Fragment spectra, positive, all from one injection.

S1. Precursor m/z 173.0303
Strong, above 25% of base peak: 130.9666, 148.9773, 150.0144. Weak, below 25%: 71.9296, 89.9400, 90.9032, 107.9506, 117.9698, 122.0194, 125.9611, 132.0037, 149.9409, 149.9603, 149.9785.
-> Likely inorganic or metal-containing ion. Estimated probability 0.80. Retention 12.1 min.

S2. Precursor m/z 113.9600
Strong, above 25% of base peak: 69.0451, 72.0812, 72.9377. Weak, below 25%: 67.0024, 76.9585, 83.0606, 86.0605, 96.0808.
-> Likely inorganic or metal-containing ion. This scan alone may not settle the call. Estimated probability 0.78. Retention 9.0 min.

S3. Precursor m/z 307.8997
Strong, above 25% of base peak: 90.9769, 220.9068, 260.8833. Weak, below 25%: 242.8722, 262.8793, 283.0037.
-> Likely inorganic or metal-containing ion. Estimated probability 0.80. Retention 11.9 min.

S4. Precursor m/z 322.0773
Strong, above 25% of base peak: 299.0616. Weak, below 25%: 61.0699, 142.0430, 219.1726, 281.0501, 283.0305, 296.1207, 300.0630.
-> Likely siloxane background ion. Estimated probability 0.95. Retention 6.8 min.

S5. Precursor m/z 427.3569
Strong, above 25% of base peak: 69.0703 [C5H9+], 165.0910 [C10H13O2+]. Weak, below 25%: 57.0705 [C4H9+], 81.0701 [C6H9+], 83.0858 [C6H11+], 205.1223 [C13H17O2+], 260.1067, 385.2348, 386.2357, 427.3572 [C29H47O2+ precursor].
-> Tentatively CC(C)=CCCC(C)=CCCC(C)CCCC1(C)CCc2c(C)c(O)c(C)c(C)c2O1 or a related isomer (C29H46O2, [M+H]+). Estimated probability 0.51. Retention 8.7 min.
Chance of each structure for C29H46O2 [M+H]+: CC(C)=CCCC(C)=CCCC(C)CCCC1(C)CCc2c(C)c(O)c(C)c(C)c2O1, p=29% | other, p=71%

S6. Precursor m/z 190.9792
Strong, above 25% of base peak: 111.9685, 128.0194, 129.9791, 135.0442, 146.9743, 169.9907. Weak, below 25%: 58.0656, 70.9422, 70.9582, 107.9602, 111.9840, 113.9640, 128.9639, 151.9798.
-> Likely inorganic or metal-containing ion. Estimated probability 0.80. Retention 12.1 min.

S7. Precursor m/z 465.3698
Strong, above 25% of base peak: 191.1042 [C10H16NaO2+], 465.3715 [C30H50NaO2+ precursor]. Weak, below 25%: 108.0469, 180.0335, 232.8605, 243.7681.
-> Best ion formula, uncertain: C30H50NaO2+. Estimated probability 0.80. Retention 9.1 min.

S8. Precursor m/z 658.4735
Strong, above 25% of base peak: 227.2006 [C14H27O2+]. Weak, below 25%: 89.0597 [C4H9O2+], 133.0860 [C6H13O3+], 228.2042.
-> [M+NH4]+ of C32H64O12; probably CCCCCCCCCCCC(=O)OCCOCCOCCOCCOCCOCCOCCOCCOCCOCCO or a near isomer. Likely class: Fatty Acyls. Estimated probability 0.75. Retention 6.7 min.
Chance of each structure for C32H64O12 [M+NH4]+: CCCCCCCCCCCC(=O)OCCOCCOCCOCCOCCOCCOCCOCCOCCOCCO, p=75% | other, p=25%

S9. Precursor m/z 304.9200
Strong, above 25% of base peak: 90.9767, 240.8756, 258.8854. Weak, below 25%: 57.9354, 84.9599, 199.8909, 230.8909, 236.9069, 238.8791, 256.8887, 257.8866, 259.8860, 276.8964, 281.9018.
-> Likely inorganic or metal-containing ion. Estimated probability 0.80. Retention 11.9 min.

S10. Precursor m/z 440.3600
Strong, above 25% of base peak: 89.0598 [C4H9O2+], 133.0862 [C6H13O3+]. Weak, below 25%: 57.0704 [C4H9+], 62.9157, 71.0860 [C5H11+], 83.0856 [C6H11+], 85.1014 [C6H13+], 90.9766, 107.0852, 177.1128 [C8H17O4+], 283.1736, 307.1563, 423.3299.
-> Tentatively CCCCCCCCCCOCCOCCOCCOCCOCCOCCO or a related isomer (C22H46O7, [M+NH4]+). Likely class: Organooxygen compounds. Estimated probability 0.63. Retention 6.3 min.
Chance of each structure for C22H46O7 [M+NH4]+: CCCCCCCCCCOCCOCCOCCOCCOCCOCCO, p=63% | CC(C)CCCCCCCOCCOCCOCCOCCOCCOCCO, p=6% | other, p=31%

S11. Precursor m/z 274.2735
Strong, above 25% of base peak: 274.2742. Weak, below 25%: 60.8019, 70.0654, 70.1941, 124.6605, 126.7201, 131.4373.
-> Best ion formula, uncertain: C16H36NO2+. This scan alone may not settle the call. Retention 6.1 min.

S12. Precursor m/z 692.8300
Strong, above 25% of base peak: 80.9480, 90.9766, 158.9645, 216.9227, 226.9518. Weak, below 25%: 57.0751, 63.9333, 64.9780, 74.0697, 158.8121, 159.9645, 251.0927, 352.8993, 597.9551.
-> Likely inorganic or metal-containing ion. Estimated probability 0.80. Retention 11.8 min.

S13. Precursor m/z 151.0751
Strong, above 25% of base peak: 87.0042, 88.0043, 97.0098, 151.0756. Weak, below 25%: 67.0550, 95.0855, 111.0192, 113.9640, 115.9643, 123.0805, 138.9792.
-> Composition C9H11O2+; not identified further. This scan alone may not settle the call. Retention 7.5 min.

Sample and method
Organism: Rattus norvegicus
Instrument: Q Exactive
Study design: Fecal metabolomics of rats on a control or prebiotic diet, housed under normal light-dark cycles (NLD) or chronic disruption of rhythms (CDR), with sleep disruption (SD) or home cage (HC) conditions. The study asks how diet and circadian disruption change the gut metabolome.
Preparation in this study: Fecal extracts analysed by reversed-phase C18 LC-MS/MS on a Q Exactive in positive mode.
Material: feces
Setting: chronic disruption of rhythms
Treatment: control diet
Data set: ONR Primary - Rat - fecal
MassIVE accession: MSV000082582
